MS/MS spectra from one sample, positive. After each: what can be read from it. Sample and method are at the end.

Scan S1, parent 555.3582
211.1285;81[C10H20NaO3+]  239.1593;25[C12H24NaO3+]  286.1789;12  313.1060;11  357.1882;72
385.2180;57  409.2926;100[C22H42NaO5+]  410.2967;27  411.1998;16[C19H32NaO8+]  553.3323;14
Interpretation: [M+Na]+ of C28H52O9; a weak lead is CCCCCCCCCC(CC(=O)O)OC(=O)CC(CCCCCCC)OC1OC(C)C(O)C(O)C1O or something close to it. Class: Fatty Acyls. Estimated probability 0.51. Eluted at 5.7 min.
Chance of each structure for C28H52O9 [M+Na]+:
CCCCCCCCCC(CC(=O)O)OC(=O)CC(CCCCCCC)OC1OC(C)C(O)C(O)C1O 0.41
CCCCCCCCCC(CC(=O)OC(CCCCCCC)CC(=O)O)OC1OC(C)C(O)C(O)C1O 0.14
something else 0.45

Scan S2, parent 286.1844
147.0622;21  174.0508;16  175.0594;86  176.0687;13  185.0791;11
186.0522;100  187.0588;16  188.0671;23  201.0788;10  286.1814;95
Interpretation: Reads as calcium adduct ion (CaC15H29NNa+). Estimated probability 0.79. Eluted at 5.8 min.

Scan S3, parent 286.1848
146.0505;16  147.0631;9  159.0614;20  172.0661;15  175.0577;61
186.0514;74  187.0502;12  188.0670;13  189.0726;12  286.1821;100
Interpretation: Reads as calcium adduct ion (CaC15H29NNa+). This scan alone may not settle the call. Estimated probability 0.77. Eluted at 5.8 min.

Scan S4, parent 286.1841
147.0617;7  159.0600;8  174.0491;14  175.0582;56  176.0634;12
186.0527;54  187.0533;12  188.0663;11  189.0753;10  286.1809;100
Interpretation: Ion formula probably C18H24NO2+. This scan alone may not settle the call. Eluted at 5.6 min.

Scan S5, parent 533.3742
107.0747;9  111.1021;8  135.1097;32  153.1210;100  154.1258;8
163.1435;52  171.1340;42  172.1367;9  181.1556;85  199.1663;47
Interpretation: Ion formula probably C28H53O9+. This scan alone may not settle the call. Some main peaks are unassigned, so the spectrum may be mixed. Eluted at 5.8 min.

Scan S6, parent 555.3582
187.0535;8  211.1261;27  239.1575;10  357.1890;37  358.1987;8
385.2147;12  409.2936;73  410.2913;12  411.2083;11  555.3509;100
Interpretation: [M+Na]+ of C28H52O9; a weak lead is CCCCCCCCCC(CC(=O)O)OC(=O)CC(CCCCCCC)OC1OC(C)C(O)C(O)C1O or something close to it. Estimated probability 0.52. Eluted at 5.8 min.
Chance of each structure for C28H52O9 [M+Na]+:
CCCCCCCCCC(CC(=O)O)OC(=O)CC(CCCCCCC)OC1OC(C)C(O)C(O)C1O 0.40
CCCCCCCCCC(CC(=O)OC(CCCCCCC)CC(=O)O)OC1OC(C)C(O)C(O)C1O 0.15
something else 0.45

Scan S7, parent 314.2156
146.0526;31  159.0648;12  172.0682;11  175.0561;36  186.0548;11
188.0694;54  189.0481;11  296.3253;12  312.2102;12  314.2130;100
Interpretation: Ion formula probably C20H28NO2+. This scan alone may not settle the call. Eluted at 5.8 min.

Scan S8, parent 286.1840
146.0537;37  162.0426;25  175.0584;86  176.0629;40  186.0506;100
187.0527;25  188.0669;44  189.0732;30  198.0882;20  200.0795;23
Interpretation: Ion formula probably C18H24NO2+. This scan alone may not settle the call. Some main peaks are unassigned, so the spectrum may be mixed. Eluted at 5.7 min.

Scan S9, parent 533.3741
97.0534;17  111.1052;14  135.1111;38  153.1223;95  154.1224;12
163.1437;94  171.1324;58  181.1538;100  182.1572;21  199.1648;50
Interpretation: Ion formula probably C28H53O9+. This scan alone may not settle the call. Some main peaks are unassigned, so the spectrum may be mixed. Eluted at 5.8 min.

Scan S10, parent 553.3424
211.1295;53[C10H20NaO3+]  229.1439;14[C12H21O4+]  237.1455;11[C12H22NaO3+]  239.1613;18  357.1879;67
358.1946;12  385.2199;11  407.2806;43  409.2924;49  553.3353;100[C28H50NaO9+ precursor]
Interpretation: Likely formula C28H50O9 ([M+Na]+, ion C28H50NaO9+). Class: Fatty Acyls. This scan alone may not settle the call. Estimated probability 0.91. Eluted at 5.6 min.
Chance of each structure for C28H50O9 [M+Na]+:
CCCCCCC=CCC(CC(=O)OC(CCCCCCC)CC(=O)O)OC1OC(C)C(O)C(O)C1O 0.11
CCCCCCCC=CC(CC(=O)O)OC(=O)CC(CCCCCCC)OC1OC(C)C(O)C(O)C1O (in silico) 0.10
something else 0.79

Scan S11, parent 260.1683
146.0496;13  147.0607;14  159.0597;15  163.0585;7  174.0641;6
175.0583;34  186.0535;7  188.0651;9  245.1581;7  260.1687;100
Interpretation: Reads as calcium adduct ion (CaC15H26N+). This scan alone may not settle the call. Estimated probability 0.71. Eluted at 5.8 min.

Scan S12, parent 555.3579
211.1280;63[C10H20NaO3+]  239.1618;37  301.0997;9  313.0957;11  357.1876;72
385.2207;26  409.2937;100  410.2929;23  411.2075;10  553.3347;17
Interpretation: [M+Na]+ of C28H52O9; a weak lead is CCCCCCCCCC(CC(=O)O)OC(=O)CC(CCCCCCC)OC1OC(C)C(O)C(O)C1O or something close to it. Estimated probability 0.52. Eluted at 5.7 min.
Chance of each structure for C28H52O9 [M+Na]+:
CCCCCCCCCC(CC(=O)O)OC(=O)CC(CCCCCCC)OC1OC(C)C(O)C(O)C1O 0.40
CCCCCCCCCC(CC(=O)OC(CCCCCCC)CC(=O)O)OC1OC(C)C(O)C(O)C1O 0.15
something else 0.45

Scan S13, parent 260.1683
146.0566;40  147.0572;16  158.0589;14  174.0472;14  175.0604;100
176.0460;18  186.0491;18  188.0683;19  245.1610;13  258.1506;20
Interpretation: Reads as calcium adduct ion (CaC15H26N+). This scan alone may not settle the call. Estimated probability 0.65. Eluted at 5.7 min.

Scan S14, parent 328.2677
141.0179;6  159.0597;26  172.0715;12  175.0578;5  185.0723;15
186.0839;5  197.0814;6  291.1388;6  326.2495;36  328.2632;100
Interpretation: Ion formula probably C22H34NO+. This scan alone may not settle the call. Eluted at 5.7 min.

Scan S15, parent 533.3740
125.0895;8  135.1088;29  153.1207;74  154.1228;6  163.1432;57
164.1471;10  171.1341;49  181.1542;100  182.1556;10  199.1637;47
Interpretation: Ion formula probably C28H53O9+. This scan alone may not settle the call. Some main peaks are unassigned, so the spectrum may be mixed. Eluted at 5.8 min.

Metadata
Source: Pseudomonas aeruginosa
Instrument: microTOF LC
Study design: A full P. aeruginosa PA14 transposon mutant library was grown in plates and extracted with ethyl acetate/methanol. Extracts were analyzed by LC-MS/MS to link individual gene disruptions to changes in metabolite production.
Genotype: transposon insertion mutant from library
Extract: ethyl acetate/methanol
Strain: PA14
Study: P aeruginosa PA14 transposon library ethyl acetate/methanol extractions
